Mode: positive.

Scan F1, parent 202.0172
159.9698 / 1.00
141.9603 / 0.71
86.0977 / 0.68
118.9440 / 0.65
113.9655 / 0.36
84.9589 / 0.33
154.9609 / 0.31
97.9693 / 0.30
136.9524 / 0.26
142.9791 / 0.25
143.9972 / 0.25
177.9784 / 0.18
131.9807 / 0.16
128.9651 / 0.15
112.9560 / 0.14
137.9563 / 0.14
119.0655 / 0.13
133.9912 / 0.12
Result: Mass differences fit C3H6 to 159.9698. It comes off at 0.7 min.

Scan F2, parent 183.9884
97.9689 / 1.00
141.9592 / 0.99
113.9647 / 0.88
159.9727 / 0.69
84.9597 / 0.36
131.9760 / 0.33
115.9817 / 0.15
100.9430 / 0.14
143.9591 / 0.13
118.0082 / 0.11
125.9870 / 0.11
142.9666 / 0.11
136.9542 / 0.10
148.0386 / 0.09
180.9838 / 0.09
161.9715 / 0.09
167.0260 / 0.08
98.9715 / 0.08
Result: Reads as inorganic or metal-containing ion. It comes off at 0.8 min.

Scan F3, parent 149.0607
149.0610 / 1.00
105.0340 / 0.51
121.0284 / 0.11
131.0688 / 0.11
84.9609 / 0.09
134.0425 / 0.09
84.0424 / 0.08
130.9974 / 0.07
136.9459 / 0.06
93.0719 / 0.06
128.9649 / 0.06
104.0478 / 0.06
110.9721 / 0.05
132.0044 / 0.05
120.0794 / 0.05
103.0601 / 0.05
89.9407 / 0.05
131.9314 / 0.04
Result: Ion C9H9O2+, likely [M+H]+ of C9H8O2; structure open. It comes off at 2.5 min.

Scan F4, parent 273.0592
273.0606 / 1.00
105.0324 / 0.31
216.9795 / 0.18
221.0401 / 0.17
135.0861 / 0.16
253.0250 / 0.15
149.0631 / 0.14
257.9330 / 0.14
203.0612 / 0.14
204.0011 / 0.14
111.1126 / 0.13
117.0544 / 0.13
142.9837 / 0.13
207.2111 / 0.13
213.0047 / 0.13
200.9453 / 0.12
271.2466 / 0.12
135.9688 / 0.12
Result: By mass alone: 117.0544 C5H9O3+. It comes off at 1.5 min.

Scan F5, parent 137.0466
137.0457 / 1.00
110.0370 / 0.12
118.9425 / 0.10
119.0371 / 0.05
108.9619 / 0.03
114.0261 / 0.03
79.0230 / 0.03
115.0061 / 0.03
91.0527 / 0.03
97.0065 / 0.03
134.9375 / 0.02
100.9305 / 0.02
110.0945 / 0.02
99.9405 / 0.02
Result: Ion formula C5H5N4O+; adduct and structure open. It comes off at 1.3 min.

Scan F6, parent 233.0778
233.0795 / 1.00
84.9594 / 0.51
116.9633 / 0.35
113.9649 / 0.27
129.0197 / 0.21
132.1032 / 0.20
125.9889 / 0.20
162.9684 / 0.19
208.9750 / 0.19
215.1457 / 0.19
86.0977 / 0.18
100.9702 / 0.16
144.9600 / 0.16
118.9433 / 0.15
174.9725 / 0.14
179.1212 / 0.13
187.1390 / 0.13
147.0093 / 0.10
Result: By mass alone: 129.0197 C5H5O4+. It comes off at 1.3 min.

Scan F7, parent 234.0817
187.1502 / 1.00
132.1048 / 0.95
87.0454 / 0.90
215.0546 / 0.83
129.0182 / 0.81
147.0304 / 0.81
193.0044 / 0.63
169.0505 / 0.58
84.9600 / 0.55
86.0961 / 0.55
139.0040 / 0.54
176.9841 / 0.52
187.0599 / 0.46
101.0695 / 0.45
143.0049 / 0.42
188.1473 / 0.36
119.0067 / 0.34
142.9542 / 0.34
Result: By mass alone: 87.0454 C4H7O2+. It comes off at 1.4 min.

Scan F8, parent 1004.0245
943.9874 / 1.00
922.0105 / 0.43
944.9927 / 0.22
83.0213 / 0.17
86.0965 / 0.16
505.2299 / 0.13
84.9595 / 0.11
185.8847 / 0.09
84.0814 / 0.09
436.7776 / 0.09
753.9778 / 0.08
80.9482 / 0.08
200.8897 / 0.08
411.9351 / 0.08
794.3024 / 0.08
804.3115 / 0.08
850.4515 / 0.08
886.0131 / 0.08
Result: By mass alone: 86.0965 C5H12N+, 84.0814 C5H10N+. It comes off at 2.4 min.

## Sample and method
Source: Homo sapiens
MS platform: maXis
Extract: 90% ethanol
Cesarean delivery: No
Clinical group: rotavirus vaccine responder
Material: stool
Treatment: antibiotic use: <1 week
Project: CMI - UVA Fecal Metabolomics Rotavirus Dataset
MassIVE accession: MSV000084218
